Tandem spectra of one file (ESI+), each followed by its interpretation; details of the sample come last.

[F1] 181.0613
# high
141.055 [C7H9O3+ (loss of CN2)]; 138.031 [C7H6O3+•]; 108.021 [C6H4O2+•]; 95.049 [C6H7O+ (loss of C2H2N2O2)]
# mid
163.112; 163.076; 141.019; 139.076; 135.081; 125.060 [C7H9O2+ (loss of CN2O)]; 123.081; 123.044 [C7H7O2+ (loss of CH2N2O)]; 123.008; 121.101; 121.065; 121.029 [C7H5O2+ (loss of CH4N2O)]; 111.044 [C6H7O2+ (loss of C2H2N2O)]; 110.036; 107.086; 99.044 [C5H7O2+ (loss of C3H2N2O)]; 97.065 [C6H9O+ (loss of C2N2O2)]; 93.070 [C7H9+ (loss of CN2O3)]
Call: Tentative composition C8H9N2O3+. Confidence 0.81. Retention time: 116 s.

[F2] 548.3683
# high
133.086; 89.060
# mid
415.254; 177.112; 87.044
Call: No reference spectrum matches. Tentative formulas, best first: C28H51N3NaO6+, score 0.12. Fragments with one fitting formula: 133.086 C6H13O3+, 89.060 C4H9O2+, 87.044 C4H7O2+. Commonly read as 133.086 (polyethylene glycol unit), 89.060 (polyethylene glycol unit), though other structures fit. Retention time: 187 s.

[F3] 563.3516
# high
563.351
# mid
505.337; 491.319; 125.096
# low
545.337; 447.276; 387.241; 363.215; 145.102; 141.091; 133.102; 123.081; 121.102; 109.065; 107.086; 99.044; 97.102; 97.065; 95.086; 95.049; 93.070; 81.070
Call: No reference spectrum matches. No formula scored well. Fragments with one fitting formula: 145.102 C11H13+, 141.091 C8H13O2+, 133.102 C10H13+, 125.096 C8H13O+, 123.081 C8H11O+, 121.102 C9H13+, 109.065 C7H9O+, 107.086 C8H11+, 99.044 C5H7O2+, 97.102 C7H13+, 97.065 C6H9O+, 95.086 C7H11+, 95.049 C6H7O+, 93.070 C7H9+, 81.070 C6H9+. Retention time: 267 s.

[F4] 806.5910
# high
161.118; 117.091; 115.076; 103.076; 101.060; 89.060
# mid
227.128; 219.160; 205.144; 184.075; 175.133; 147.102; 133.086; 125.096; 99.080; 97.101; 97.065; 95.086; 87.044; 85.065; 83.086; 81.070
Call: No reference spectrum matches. No formula scored well. Fragments with one fitting formula: 161.118 C8H17O3+, 147.102 C7H15O3+, 133.086 C6H13O3+, 125.096 C8H13O+, 117.091 C6H13O2+, 115.076 C6H11O2+, 103.076 C5H11O2+, 101.060 C5H9O2+, 99.080 C6H11O+, 97.101 C7H13+, 97.065 C6H9O+, 95.086 C7H11+, 89.060 C4H9O2+, 87.044 C4H7O2+, 85.065 C5H9O+, 83.086 C6H11+, 81.070 C6H9+. Commonly read as 89.060 (polyethylene glycol unit), though other structures fit. Retention time: 307 s.

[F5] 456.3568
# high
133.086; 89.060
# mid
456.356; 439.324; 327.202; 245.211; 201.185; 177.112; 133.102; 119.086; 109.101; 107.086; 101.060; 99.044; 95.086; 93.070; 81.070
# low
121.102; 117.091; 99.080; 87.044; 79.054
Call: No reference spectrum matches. No formula scored well. Fragments with one fitting formula: 133.102 C10H13+, 133.086 C6H13O3+, 119.086 C9H11+, 109.101 C8H13+, 107.086 C8H11+, 101.060 C5H9O2+, 99.044 C5H7O2+, 95.086 C7H11+, 93.070 C7H9+, 89.060 C4H9O2+, 81.070 C6H9+. Commonly read as 133.086 (polyethylene glycol unit), 89.060 (polyethylene glycol unit), though other structures fit. Retention time: 311 s.

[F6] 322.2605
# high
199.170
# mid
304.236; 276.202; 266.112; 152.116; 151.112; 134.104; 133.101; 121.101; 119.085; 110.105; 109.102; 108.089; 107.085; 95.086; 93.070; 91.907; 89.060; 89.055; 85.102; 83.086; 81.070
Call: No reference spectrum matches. Tentative formulas, best first: C16H36NO5+, score 0.15. Fragments with one fitting formula: 121.101 C9H13+, 119.085 C9H11+, 109.102 C8H13+, 95.086 C7H11+, 93.070 C7H9+, 89.060 C4H9O2+, 85.102 C6H13+, 83.086 C6H11+, 81.070 C6H9+. Commonly read as 89.060 (polyethylene glycol unit), though other structures fit. Retention time: 335 s.

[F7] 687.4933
# high
133.086 [C6H13O3+]; 89.060 [C4H9O2+]
# mid
177.112 [C8H17O4+]; 117.091 [C6H13O2+]; 87.044 [C4H7O2+]; 85.101 [C6H13+]
# low
83.086
Call: [M+H]+ of C34H70O13; a weak lead is CCCCCCCCCCOCCOCCOCCOCCOCCOCCOCCOCCOCCOCCOCCOCCO or something close to it. Confidence 0.69. Retention time: 350 s.
Ranked candidates for C34H70O13 [M+H]+: CCCCCCCCCCOCCOCCOCCOCCOCCOCCOCCOCCOCCOCCOCCOCCO (69%) | something else (31%)

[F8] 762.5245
# high
133.086 [C6H13O3+]; 103.039 [C4H7O3+]; 89.060 [C4H9O2+]; 87.044 [C4H7O2+]; 85.101 [C6H13+]
# mid
762.518 [precursor]; 227.128 [C12H19O4+]; 189.112 [C9H17O4+]; 177.113 [C8H17O4+]; 147.065 [C6H11O4+]; 131.070 [C6H11O3+]; 125.097 [C8H13O+]; 117.091 [C6H13O2+]; 103.076 [C5H11O2+]; 97.101 [C7H13+]
# low
273.243; 235.118; 229.218; 175.097; 141.164; 83.086 [C6H11+]
Call: [M+NH4]+ of C36H72O15; a weak lead is CCCCCCCCCCOCCOCCOCCOCCOCCOCCOCCOCCOCCOCCOCCOCCOCC(=O)O or something close to it. Confidence 0.62. Retention time: 353 s.
Ranked candidates for C36H72O15 [M+NH4]+: CCCCCCCCCCOCCOCCOCCOCCOCCOCCOCCOCCOCCOCCOCCOCCOCC(=O)O (62%) | something else (38%)

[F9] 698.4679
# high
227.201 [C14H27O2+]
# mid
267.152; 133.086 [C6H13O3+]; 89.060 [C4H9O2+]; 87.044 [C4H7O2+]
# low
311.177; 109.101; 95.086; 93.070
Call: C34H68NO13+; most likely C34H64O13 as [M+NH4]+. No structure assigned. Confidence 0.90. Retention time: 370 s.
Ranked candidates for C34H64O13 [M+NH4]+: CCCCCCCCCCCC(=O)OCCOCCOCCOCCOCCOCCOCCOCCOC(=O)CCCCC(=O)O (10%) | something else (90%)

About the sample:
Study organism: Homo sapiens
Acquired on: Q Exactive
Material: surface swab
Setting: house
Extract: ethanol
Title: Homechem LCMS data
MassIVE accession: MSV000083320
